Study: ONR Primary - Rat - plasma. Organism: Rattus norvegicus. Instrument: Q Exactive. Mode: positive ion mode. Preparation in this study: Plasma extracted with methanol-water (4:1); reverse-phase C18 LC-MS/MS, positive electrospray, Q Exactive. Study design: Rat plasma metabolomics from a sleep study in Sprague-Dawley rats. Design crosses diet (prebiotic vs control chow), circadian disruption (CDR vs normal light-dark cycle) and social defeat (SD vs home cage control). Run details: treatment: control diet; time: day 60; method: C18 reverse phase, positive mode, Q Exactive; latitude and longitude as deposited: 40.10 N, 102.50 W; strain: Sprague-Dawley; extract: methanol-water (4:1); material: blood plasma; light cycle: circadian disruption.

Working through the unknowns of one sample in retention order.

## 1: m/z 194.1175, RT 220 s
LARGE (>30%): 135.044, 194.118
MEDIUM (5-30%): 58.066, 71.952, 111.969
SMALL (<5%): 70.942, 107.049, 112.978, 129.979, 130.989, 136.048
C11H16NO2+; most likely C11H16NO2 as [M]+. No structure assigned.
Peak assignments: m/z 58.066 C3H8N+; m/z 107.049 C7H7O+ (C4H9NO lost); m/z 135.044 C8H7O2+ (C3H9N lost); m/z 194.118 C11H16NO2+ (precursor)
Possible structures for C11H16NO2 [M]+ (probability): (4-carboxyphenyl)methyl-trimethylazanium, C[N+](C)(C)Cc1ccc(C(=O)O)cc1: 0.48; (3-carboxyphenyl)methyl-trimethylazanium, C[N+](C)(C)Cc1cccc(C(=O)O)c1: 0.03; none of these: 0.49

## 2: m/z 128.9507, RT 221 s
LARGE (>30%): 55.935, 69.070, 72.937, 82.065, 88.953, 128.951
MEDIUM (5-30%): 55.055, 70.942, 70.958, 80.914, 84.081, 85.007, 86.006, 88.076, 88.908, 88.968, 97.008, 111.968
Likely iron adduct ion: FeC2H3NO2+.

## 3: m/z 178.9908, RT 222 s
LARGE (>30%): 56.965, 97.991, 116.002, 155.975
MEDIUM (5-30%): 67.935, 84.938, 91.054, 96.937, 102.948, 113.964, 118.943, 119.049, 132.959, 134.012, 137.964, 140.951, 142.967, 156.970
Reads as inorganic or metal-containing ion.

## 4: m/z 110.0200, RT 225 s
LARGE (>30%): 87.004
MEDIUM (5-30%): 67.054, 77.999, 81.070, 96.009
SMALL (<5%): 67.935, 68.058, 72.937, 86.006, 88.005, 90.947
No confident match or formula.

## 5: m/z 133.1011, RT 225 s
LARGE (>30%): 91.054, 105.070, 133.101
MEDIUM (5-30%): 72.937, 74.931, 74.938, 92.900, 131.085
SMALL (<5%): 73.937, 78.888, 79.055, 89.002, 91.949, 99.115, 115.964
C10H13+; most likely C10H14O as [M+H-H2O]+. No structure assigned. This scan alone may not settle the call.
Peak assignments: m/z 79.055 C6H7+ (C4H6 lost); m/z 91.054 C7H7+ (C3H6 lost); m/z 105.070 C8H9+ (C2H4 lost); m/z 133.101 C10H13+ (precursor)
Possible structures for C10H14O [M+H-H2O]+ (probability): Perillaldehyde, C=C(C)C1CC=C(C=O)CC1: 0.07; p-Cymen-8-ol, Cc1ccc(C(C)(C)O)cc1: 0.04; none of these: 0.89

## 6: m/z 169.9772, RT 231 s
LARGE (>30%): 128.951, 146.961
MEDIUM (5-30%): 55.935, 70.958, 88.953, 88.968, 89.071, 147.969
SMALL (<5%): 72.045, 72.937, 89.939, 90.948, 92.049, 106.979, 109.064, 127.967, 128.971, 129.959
Reads as inorganic or metal-containing ion.

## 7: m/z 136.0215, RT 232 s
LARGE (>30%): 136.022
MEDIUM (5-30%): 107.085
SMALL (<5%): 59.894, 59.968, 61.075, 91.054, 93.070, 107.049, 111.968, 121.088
Best ion formula, uncertain: C7H6NS+.

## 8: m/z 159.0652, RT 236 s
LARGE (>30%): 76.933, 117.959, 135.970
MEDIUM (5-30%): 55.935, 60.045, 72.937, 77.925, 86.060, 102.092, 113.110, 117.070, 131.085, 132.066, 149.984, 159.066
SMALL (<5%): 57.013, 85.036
Best ion formula, uncertain: C7H11O4+. This scan alone may not settle the call. Some main peaks are unassigned, so the spectrum may be mixed.

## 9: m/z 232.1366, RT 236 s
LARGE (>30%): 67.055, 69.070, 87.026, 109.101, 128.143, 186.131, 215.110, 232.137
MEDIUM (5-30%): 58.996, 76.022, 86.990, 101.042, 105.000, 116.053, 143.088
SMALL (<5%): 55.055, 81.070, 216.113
Likely 2-heptyl-1,3-thiazolidine-4-carboxylic acid, CCCCCCCC1NC(C(=O)O)CS1 (C11H21NO2S, [M+H]+). Likely class: Carboxylic acids and derivatives.
Peak assignments: m/z 55.055 C4H7+; m/z 58.996 C2H3S+; m/z 67.055 C5H7+; m/z 69.070 C5H9+; m/z 76.022 C2H6NS+; m/z 81.070 C6H9+; m/z 86.990 C3H3OS+; m/z 87.026 C4H7S+; m/z 101.042 C5H9S+; m/z 105.000 C3H5O2S+; m/z 109.101 C8H13+; m/z 116.053 C5H10NS+; m/z 128.143 C8H18N+; m/z 143.088 C8H15S+ (C3H7NO2 lost); m/z 186.131 C10H20NS+ (CH2O2 lost); m/z 215.110 C11H19O2S+ (NH3 lost); m/z 232.137 C11H22NO2S+ (precursor)
Possible structures for C11H21NO2S [M+H]+ (probability): 2-heptyl-1,3-thiazolidine-4-carboxylic acid, CCCCCCCC1NC(C(=O)O)CS1: 0.71; 2-heptan-3-yl-1,3-thiazolidine-4-carboxylic acid, CCCCC(CC)C1NC(C(=O)O)CS1: 0.03; none of these: 0.26

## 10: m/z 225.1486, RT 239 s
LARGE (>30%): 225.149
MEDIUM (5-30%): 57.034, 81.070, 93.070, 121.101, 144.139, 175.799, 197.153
Best ion formula, uncertain: C13H21O3+.
Peak assignments: m/z 57.034 C3H5O+; m/z 81.070 C6H9+; m/z 93.070 C7H9+; m/z 121.101 C9H13+; m/z 197.153 C12H21O2+ (CO lost); m/z 225.149 C13H21O3+ (precursor)

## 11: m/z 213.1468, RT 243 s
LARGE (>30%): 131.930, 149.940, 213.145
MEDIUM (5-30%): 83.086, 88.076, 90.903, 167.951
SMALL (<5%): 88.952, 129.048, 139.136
Reads as inorganic or metal-containing ion. This scan alone may not settle the call.

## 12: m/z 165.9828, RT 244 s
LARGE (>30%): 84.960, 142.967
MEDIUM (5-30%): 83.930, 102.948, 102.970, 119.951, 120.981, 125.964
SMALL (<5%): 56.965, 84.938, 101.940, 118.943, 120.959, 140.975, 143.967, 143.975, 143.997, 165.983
Reads as inorganic or metal-containing ion.

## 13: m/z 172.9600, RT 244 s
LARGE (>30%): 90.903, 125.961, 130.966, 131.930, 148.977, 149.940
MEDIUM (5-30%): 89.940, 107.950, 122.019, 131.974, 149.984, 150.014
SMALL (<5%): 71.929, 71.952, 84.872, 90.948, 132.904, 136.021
Reads as inorganic or metal-containing ion.

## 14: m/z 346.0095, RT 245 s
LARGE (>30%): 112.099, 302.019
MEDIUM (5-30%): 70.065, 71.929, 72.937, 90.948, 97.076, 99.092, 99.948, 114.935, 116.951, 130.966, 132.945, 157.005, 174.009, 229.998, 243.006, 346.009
Likely iron adduct ion: FeC10H14N2O8+.

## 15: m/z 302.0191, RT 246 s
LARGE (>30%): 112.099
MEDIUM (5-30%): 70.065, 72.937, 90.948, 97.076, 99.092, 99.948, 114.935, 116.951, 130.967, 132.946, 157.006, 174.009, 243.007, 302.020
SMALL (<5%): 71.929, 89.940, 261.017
Unassigned.
